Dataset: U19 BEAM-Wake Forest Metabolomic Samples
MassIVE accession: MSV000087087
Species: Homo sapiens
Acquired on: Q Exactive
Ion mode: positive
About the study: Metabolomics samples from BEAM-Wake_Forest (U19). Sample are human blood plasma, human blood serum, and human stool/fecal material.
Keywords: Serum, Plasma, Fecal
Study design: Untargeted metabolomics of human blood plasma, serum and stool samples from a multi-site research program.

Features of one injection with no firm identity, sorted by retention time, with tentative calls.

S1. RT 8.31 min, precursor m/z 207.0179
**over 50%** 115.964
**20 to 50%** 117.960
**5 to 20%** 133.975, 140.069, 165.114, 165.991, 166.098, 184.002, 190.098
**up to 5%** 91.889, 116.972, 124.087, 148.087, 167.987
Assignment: Likely inorganic or metal-containing ion. Estimated probability 0.80.

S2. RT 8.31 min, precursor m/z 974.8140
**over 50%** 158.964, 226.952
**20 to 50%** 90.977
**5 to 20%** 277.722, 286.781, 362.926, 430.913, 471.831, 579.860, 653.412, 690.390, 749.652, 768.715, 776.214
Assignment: Probably not a sample metabolite as such: salt cluster ion, C14H10O24F6Na13+. Estimated probability 0.88.

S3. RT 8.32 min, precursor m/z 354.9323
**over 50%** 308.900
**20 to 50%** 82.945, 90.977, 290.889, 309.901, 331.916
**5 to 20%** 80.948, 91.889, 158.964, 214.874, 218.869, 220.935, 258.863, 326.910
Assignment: Likely inorganic or metal-containing ion. Estimated probability 0.80.

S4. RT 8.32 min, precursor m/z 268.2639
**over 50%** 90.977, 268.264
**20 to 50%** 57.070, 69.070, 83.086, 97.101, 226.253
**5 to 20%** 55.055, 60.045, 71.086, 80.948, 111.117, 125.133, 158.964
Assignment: Tentative composition C17H34NO+. Estimated probability 0.80.
Fragment ions: 268.264 C17H34NO+ (precursor); 226.253 C15H32N+ loss of C2H2O; 125.133 C9H17+; 111.117 C8H15+; 97.101 C7H13+; 83.086 C6H11+; 71.086 C5H11+; 69.070 C5H9+; 60.045 C2H6NO+; 57.070 C4H9+; 55.055 C4H7+
Candidates for C17H33NO [M+H]+, with the chance of each: N-[(E)-pentadec-2-enyl]acetamide, CCCCCCCCCCCCC=CCNC(C)=O, p=37%; none of these, p=63%

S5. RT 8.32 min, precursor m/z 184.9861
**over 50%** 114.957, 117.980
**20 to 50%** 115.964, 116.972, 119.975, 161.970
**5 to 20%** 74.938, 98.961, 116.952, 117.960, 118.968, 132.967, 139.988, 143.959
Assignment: Likely inorganic or metal-containing ion. Estimated probability 0.80.

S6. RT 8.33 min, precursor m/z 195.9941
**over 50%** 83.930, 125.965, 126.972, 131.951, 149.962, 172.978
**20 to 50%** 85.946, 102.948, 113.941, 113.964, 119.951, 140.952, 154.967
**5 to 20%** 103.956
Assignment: Likely inorganic or metal-containing ion. Estimated probability 0.80.

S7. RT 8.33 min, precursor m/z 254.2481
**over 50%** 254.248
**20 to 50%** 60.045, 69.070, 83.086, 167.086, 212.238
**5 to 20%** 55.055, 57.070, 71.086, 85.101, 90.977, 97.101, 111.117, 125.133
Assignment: Likely formula C16H31NO ([M+H]+, ion C16H32NO+). Estimated probability 0.80.
Fragment ions: 254.248 C16H32NO+ (precursor); 212.238 C14H30N+ loss of C2H2O; 125.133 C9H17+; 111.117 C8H15+; 97.101 C7H13+; 85.101 C6H13+; 83.086 C6H11+; 71.086 C5H11+; 69.070 C5H9+; 60.045 C2H6NO+; 57.070 C4H9+; 55.055 C4H7+

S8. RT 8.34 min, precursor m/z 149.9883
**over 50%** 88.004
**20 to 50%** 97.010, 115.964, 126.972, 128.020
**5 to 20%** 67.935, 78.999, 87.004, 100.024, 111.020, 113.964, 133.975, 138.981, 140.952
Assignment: Likely inorganic or metal-containing ion. This scan alone may not settle the call. Estimated probability 0.78.

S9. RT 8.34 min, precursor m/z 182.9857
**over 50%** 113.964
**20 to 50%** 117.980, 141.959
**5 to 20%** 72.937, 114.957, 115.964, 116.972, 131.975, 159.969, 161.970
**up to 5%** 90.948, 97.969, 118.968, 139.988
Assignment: Likely inorganic or metal-containing ion. Estimated probability 0.80.

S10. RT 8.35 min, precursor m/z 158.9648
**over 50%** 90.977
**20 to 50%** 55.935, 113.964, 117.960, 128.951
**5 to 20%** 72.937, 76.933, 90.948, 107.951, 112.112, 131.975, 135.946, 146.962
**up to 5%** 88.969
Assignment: Likely inorganic or metal-containing ion. Estimated probability 0.80.

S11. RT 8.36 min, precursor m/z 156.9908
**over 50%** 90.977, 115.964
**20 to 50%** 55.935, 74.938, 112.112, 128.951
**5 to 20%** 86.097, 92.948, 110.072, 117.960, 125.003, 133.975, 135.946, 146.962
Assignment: Likely inorganic or metal-containing ion. Estimated probability 0.80.

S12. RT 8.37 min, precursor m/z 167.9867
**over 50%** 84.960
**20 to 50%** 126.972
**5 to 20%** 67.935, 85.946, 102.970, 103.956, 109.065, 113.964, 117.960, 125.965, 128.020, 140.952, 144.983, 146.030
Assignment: Likely inorganic or metal-containing ion. Estimated probability 0.80.

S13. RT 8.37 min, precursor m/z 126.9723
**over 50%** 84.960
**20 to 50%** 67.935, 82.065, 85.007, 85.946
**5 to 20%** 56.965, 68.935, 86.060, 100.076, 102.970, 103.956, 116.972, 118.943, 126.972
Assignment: Likely inorganic or metal-containing ion. This scan alone may not settle the call. Estimated probability 0.78.

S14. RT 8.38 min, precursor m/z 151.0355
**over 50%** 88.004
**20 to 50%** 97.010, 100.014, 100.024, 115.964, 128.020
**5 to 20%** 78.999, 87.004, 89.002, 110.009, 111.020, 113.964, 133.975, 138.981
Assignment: Probably not a sample metabolite as such: magnesium adduct ion, MgC5H7N2O2+. This scan alone may not settle the call. Estimated probability 0.77.

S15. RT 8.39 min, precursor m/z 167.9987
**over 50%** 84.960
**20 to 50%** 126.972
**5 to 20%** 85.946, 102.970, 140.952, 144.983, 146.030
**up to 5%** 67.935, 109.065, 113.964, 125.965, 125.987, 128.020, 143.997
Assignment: Likely inorganic or metal-containing ion. Estimated probability 0.80.

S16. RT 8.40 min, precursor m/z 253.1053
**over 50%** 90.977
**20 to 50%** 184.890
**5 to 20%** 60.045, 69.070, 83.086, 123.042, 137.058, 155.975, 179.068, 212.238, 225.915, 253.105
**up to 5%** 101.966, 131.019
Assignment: Small ions: 83.086 C6H11+, 69.070 C5H9+, 60.045 C2H6NO+.

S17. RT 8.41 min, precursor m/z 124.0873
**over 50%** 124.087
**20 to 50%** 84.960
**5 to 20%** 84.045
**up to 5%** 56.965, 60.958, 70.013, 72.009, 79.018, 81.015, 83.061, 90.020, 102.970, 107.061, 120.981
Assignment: Composition C6H10N3+; not identified further. This scan alone may not settle the call.

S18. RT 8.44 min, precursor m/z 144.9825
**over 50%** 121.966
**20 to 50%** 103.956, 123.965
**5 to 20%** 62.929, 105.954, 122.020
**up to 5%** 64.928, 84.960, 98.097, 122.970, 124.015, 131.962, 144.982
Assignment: Likely inorganic or metal-containing ion. Estimated probability 0.80.

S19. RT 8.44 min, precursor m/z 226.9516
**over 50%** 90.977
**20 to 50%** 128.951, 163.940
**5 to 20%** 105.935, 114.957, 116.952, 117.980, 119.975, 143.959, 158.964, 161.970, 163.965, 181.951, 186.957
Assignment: Likely inorganic or metal-containing ion. Estimated probability 0.80.

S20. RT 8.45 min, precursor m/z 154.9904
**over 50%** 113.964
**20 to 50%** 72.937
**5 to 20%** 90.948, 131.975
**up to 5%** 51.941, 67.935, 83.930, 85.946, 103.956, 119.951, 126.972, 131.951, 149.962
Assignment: Likely inorganic or metal-containing ion. Estimated probability 0.80.

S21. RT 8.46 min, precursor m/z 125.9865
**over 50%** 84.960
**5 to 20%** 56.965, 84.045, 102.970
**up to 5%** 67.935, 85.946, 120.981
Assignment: Probably not a sample metabolite as such: calcium adduct ion, CaC3H4NO2+. Estimated probability 0.65.

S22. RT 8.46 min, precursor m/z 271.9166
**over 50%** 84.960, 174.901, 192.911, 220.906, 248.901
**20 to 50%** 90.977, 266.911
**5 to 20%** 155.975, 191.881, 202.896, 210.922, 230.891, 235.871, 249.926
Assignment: Likely inorganic or metal-containing ion. Estimated probability 0.80.

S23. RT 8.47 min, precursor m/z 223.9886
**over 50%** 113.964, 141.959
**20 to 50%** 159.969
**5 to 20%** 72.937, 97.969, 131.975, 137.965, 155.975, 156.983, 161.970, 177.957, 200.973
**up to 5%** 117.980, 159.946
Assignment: Likely inorganic or metal-containing ion. Estimated probability 0.80.

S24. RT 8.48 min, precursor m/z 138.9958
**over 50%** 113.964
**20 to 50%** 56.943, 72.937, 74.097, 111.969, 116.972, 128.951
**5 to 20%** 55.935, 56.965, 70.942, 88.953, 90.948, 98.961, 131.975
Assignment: Likely inorganic or metal-containing ion. Estimated probability 0.80.

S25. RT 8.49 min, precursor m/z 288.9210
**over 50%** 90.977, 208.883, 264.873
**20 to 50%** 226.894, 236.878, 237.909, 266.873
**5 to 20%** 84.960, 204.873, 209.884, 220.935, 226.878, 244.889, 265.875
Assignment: Likely inorganic or metal-containing ion. Estimated probability 0.80.

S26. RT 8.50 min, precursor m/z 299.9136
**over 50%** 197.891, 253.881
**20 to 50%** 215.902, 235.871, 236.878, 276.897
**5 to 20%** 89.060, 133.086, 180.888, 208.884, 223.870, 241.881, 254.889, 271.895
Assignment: Likely inorganic or metal-containing ion. Estimated probability 0.80.

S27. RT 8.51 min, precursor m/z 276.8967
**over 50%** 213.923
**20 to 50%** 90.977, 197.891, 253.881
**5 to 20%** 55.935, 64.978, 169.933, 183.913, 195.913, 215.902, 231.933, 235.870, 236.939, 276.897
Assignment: Likely inorganic or metal-containing ion. Estimated probability 0.80.

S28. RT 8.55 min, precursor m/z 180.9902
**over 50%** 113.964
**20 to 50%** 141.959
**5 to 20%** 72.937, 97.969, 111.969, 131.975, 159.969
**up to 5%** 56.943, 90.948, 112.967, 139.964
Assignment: Likely inorganic or metal-containing ion. Estimated probability 0.80.

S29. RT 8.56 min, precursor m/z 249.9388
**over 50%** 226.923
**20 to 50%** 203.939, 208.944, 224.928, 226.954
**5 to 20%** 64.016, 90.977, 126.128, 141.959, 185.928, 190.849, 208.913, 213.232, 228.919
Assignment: Likely inorganic or metal-containing ion. Estimated probability 0.80.
